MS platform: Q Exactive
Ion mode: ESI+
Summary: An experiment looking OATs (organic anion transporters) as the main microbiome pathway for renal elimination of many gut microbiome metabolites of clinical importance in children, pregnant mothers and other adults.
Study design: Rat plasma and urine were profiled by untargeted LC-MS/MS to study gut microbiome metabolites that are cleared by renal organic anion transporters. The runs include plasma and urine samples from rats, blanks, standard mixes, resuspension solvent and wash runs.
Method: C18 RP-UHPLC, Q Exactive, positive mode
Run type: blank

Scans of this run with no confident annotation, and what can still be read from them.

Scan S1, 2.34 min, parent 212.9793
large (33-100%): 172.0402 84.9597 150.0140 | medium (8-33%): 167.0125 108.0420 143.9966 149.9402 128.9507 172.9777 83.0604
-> Reads as inorganic or metal-containing ion. This scan alone may not settle the call. Estimated probability 0.78.

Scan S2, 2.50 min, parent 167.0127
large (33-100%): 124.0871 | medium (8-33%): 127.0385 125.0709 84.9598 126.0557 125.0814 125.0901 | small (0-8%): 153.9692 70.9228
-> No confident formula. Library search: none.

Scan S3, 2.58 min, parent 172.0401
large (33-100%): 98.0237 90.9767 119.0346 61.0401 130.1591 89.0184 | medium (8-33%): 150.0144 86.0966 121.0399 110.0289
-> Ion formula probably C10H6NO2+. This ion alone may not settle the call. Some main peaks are unassigned, so the spectrum may be mixed.

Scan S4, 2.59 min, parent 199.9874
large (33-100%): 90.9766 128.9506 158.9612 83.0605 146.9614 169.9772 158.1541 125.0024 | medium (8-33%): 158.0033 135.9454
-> Reads as inorganic or metal-containing ion. Estimated probability 0.80.

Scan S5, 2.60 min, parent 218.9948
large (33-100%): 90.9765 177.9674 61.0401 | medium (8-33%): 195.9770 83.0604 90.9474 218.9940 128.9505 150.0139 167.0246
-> Reads as inorganic or metal-containing ion. Estimated probability 0.80.

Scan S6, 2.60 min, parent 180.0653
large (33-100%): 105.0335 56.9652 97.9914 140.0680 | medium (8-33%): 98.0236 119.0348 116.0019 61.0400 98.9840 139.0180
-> Likely Hippuric acid, O=C(O)CNC(=O)c1ccccc1 (C9H9NO3, [M+H]+). Some main peaks are unassigned, so the spectrum may be mixed.

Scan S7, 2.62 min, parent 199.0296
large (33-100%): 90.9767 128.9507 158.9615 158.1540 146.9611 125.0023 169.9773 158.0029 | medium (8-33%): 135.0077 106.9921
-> Probably not a sample metabolite as such: iron adduct ion, FeC7H13NO2+. Estimated probability 0.97.

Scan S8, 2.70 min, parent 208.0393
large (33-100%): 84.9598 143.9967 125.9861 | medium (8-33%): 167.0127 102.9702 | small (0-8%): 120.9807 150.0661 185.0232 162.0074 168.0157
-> Probably not a sample metabolite as such: calcium adduct ion, CaC7H10N3O2+. Estimated probability 0.60.

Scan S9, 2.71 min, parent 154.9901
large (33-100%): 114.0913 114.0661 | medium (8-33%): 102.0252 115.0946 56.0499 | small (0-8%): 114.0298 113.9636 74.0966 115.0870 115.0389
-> No confident formula. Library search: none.

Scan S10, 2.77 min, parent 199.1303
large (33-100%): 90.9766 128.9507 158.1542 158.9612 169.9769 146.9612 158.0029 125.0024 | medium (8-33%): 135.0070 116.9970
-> No confident formula. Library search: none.

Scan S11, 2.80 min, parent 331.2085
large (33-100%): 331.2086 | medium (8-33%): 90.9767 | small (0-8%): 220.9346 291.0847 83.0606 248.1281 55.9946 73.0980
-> Ion formula probably C15H32NaO6+. This ion alone may not settle the call.

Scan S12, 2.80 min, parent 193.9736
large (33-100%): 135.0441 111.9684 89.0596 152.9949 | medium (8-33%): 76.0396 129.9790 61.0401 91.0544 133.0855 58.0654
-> No confident formula. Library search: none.

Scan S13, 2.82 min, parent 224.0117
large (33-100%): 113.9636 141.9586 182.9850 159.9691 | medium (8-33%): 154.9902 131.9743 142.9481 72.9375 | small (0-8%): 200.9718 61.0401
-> Reads as inorganic or metal-containing ion. Estimated probability 0.80.

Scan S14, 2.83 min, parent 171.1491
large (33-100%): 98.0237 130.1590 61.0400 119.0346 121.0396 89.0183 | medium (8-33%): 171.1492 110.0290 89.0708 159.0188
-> Ion formula probably C9H19N2O+. This spectrum alone may not be enough to confirm it. Some main peaks are unassigned, so the spectrum may be mixed.

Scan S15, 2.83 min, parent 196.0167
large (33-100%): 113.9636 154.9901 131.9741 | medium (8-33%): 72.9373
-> Reads as inorganic or metal-containing ion. Estimated probability 0.80.
